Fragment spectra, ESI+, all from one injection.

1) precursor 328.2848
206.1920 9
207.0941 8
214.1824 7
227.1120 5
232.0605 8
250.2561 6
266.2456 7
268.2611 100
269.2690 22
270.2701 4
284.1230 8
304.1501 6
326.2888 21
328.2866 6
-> The ion is C19H38NO3+. This scan alone may not settle the call. Retention time: 343 s.

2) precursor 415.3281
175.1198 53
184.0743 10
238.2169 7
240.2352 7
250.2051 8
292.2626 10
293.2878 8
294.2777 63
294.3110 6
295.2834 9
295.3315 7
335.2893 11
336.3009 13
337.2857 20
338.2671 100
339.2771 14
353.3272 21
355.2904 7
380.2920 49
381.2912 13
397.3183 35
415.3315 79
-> Precursor loses H2O to 397.3183, H2O + NH3 to 380.2920. Tentative formulas, best first: C21H43N4O4+ (score 0.79, explains 77%). If right, neutral C21H42N4O4, [M+H]+. Assuming C21H43N4O4+: main product ions: 397.3183 C21H41N4O3+, 380.2920 C21H38N3O3+, 353.3272 C20H41N4O+, 337.2857 C20H37N2O2+, 336.3009 C20H38N3O+, 335.2893 C17H39N2O4+, 292.2626 C19H34NO+, 238.2169 C15H28NO+. Retention time: 322 s.

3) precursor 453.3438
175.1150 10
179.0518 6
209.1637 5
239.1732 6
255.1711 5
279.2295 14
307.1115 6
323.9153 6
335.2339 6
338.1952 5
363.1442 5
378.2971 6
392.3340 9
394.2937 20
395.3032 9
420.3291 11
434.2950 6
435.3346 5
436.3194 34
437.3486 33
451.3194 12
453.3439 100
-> Ion formula probably C24H45N4O4+. This scan alone may not settle the call. Retention time: 314 s.

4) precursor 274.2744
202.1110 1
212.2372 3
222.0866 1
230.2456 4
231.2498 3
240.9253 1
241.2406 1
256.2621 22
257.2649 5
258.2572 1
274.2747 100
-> The ion is C16H36NO2+. This scan alone may not settle the call. Confidence 0.94. Retention time: 318 s.
Chance of each structure for C16H35NO2 [M+H]+: Lauryldiethanolamine, CCCCCCCCCCCCN(CCO)CCO: 0.11 | something else: 0.89
Peak formulas, by exact mass: 212.2372: C14H30N+ | 256.2621: C16H34NO+ | 274.2747: C16H36NO2+ (precursor)

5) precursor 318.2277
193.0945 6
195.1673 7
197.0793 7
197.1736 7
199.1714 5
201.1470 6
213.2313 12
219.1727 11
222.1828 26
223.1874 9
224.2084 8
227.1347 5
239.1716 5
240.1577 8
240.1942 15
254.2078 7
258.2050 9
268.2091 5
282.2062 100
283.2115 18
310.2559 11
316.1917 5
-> Ion formula probably C16H32NO5+. Confidence 0.64. Retention time: 326 s.
Peak formulas, by exact mass: 258.2050: C14H28NO3+ | 282.2062: C16H28NO3+

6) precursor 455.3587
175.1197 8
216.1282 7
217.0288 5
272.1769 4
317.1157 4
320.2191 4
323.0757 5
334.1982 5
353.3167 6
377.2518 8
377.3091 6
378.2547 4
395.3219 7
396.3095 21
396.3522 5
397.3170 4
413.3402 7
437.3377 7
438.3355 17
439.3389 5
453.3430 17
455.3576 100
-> Ion formula probably C24H47N4O4+. Retention time: 330 s.

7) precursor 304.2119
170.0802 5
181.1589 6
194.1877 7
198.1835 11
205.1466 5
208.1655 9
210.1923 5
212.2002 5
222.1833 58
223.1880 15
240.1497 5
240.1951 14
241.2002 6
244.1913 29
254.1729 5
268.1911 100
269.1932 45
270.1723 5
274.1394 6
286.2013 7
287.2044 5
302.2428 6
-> Likely formula C15H29NO5 ([M+H]+, ion C15H30NO5+). Confidence 0.78. Retention time: 304 s.
Peak formulas, by exact mass: 181.1589: C12H21O+ | 212.2002: C13H26NO+ | 240.1951: C14H26NO2+ | 244.1913: C13H26NO3+ | 268.1911: C15H26NO3+ | 286.2013: C15H28NO4+

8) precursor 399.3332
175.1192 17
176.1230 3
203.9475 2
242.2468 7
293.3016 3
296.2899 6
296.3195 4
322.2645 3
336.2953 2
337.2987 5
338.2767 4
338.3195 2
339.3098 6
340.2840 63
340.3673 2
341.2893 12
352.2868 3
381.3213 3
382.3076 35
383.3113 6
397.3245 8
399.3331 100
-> Likely formula C21H42N4O3 ([M+H]+, ion C21H43N4O3+). Class: Carboxylic acids and derivatives. Confidence 0.88. Retention time: 352 s.
Peak formulas, by exact mass: 175.1192: C6H15N4O2+ | 242.2468: C15H32NO+ | 340.2840: C20H38NO3+ | 381.3213: C21H41N4O2+ | 382.3076: C21H40N3O3+ | 399.3331: C21H43N4O3+ (precursor)

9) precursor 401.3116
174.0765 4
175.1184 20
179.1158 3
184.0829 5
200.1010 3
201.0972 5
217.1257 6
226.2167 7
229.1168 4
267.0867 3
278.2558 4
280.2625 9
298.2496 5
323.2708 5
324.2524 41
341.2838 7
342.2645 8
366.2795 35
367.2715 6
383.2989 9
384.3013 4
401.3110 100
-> Ion formula probably C20H41N4O4+. Confidence 0.59. Retention time: 317 s.
Peak formulas, by exact mass: 174.0765: C7H12NO4+ | 175.1184: C6H15N4O2+ | 201.0972: C7H13N4O3+ | 226.2167: C14H28NO+ | 280.2625: C18H34NO+ | 298.2496: C16H32N3O2+ | 324.2524: C19H34NO3+ | 342.2645: C19H36NO4+ | 367.2715: C19H35N4O3+ | 401.3110: C20H41N4O4+ (precursor)

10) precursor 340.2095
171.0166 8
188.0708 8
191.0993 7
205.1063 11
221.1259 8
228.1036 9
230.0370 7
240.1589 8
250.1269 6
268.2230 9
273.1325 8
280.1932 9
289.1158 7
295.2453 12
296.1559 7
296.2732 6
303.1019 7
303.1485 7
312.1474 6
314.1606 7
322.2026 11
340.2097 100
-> The ion is C16H31NNaO5+. Another ion of the same compound would help confirm this. Retention time: 327 s.

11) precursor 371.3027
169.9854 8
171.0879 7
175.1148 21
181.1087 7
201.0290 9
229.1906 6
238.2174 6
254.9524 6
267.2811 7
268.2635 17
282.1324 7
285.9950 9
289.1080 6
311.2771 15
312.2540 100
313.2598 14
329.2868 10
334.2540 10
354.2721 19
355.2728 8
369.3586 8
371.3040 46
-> The ion is C19H39N4O3+. This scan alone may not settle the call. Confidence 0.93. Retention time: 325 s.
Peak formulas, by exact mass: 171.0879: C6H11N4O2+ | 181.1087: C8H13N4O+ | 229.1906: C12H25N2O2+ | 238.2174: C15H28NO+ | 268.2635: C17H34NO+ | 312.2540: C18H34NO3+ | 371.3040: C19H39N4O3+ (precursor)

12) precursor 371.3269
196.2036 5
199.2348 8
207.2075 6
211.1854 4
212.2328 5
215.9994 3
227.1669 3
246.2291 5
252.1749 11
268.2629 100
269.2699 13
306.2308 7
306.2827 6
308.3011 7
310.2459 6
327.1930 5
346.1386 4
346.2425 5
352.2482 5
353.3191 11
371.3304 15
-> Ion formula probably C21H43N2O3+. Confidence 0.85. Retention time: 348 s.
Peak formulas, by exact mass: 268.2629: C17H34NO+ | 371.3304: C21H43N2O3+ (precursor)

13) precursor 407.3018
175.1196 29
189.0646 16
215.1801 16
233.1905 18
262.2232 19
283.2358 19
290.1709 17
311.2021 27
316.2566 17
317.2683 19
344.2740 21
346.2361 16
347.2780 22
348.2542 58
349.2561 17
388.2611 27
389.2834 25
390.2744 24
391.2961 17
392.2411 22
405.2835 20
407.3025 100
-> Ion formula probably C22H39N4O3+. Retention time: 331 s.

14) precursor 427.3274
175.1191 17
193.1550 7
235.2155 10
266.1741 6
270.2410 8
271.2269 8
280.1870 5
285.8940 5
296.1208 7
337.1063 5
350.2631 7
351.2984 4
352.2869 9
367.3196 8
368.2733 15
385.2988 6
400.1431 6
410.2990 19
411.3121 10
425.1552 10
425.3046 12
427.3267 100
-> Ion formula probably C22H43N4O4+. Retention time: 306 s.

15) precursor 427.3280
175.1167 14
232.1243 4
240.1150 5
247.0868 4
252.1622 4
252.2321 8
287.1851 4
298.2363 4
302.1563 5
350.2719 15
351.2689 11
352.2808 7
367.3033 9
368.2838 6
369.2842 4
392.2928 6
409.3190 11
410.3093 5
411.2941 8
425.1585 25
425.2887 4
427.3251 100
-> Ion formula probably C22H43N4O4+. This scan alone may not settle the call. Retention time: 312 s.

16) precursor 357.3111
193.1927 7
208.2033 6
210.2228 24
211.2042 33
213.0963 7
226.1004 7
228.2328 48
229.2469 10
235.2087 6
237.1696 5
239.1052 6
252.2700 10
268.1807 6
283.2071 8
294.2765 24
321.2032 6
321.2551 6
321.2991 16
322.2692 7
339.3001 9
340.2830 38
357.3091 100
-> The ion is C20H41N2O3+. Retention time: 339 s.

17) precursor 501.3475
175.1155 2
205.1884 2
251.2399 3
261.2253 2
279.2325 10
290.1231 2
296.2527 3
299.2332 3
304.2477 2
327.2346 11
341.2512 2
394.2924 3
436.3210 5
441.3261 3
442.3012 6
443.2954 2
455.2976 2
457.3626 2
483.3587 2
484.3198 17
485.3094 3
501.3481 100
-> Precursor loses NH3 to 484.3198, C2H4O2 to 441.3261. Tentative formulas, best first: C25H49N4O4S+ (score 0.10, explains 66%). Retention time: 351 s.

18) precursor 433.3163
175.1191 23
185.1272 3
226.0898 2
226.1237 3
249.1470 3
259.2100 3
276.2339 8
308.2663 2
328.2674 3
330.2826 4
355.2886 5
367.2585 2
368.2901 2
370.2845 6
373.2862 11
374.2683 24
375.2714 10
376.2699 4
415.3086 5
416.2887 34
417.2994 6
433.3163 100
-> Likely formula C24H40N4O3 ([M+H]+, ion C24H41N4O3+). Confidence 0.81. Retention time: 341 s.
Peak formulas, by exact mass: 175.1191: C6H15N4O2+ | 368.2901: C20H38N3O3+ | 370.2845: C23H36N3O+ | 373.2862: C23H37N2O2+ | 374.2683: C23H36NO3+ | 416.2887: C24H38N3O3+ | 417.2994: C24H39N3O3+• | 433.3163: C24H41N4O3+ (precursor)

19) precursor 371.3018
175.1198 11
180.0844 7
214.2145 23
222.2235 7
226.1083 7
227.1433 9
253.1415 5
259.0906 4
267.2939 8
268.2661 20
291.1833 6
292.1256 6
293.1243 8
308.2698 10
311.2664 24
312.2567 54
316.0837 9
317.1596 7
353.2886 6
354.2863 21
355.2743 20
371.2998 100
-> Ion formula probably C19H39N4O3+. This scan alone may not settle the call. Retention time: 324 s.

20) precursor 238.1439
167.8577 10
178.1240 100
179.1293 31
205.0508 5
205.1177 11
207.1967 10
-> The ion is C13H20NO3+. This scan alone may not settle the call. Retention time: 300 s.

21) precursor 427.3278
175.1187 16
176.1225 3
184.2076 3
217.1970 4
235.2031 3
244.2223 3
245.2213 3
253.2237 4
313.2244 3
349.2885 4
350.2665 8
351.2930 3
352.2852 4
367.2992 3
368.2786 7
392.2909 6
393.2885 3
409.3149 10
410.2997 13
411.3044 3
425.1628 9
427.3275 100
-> Ion formula probably C22H43N4O4+. Retention time: 312 s.

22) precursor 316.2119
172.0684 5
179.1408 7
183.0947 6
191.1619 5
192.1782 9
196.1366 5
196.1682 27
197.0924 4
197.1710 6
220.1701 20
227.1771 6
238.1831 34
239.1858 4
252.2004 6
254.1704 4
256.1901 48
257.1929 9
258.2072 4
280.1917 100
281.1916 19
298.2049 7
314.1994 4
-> Likely formula C16H29NO5 ([M+H]+, ion C16H30NO5+). Confidence 0.79. Retention time: 309 s.
Peak formulas, by exact mass: 220.1701: C14H22NO+ | 256.1901: C14H26NO3+ | 258.2072: C14H28NO3+ | 280.1917: C16H26NO3+

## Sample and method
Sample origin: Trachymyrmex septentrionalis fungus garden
MS platform: maXis
Sample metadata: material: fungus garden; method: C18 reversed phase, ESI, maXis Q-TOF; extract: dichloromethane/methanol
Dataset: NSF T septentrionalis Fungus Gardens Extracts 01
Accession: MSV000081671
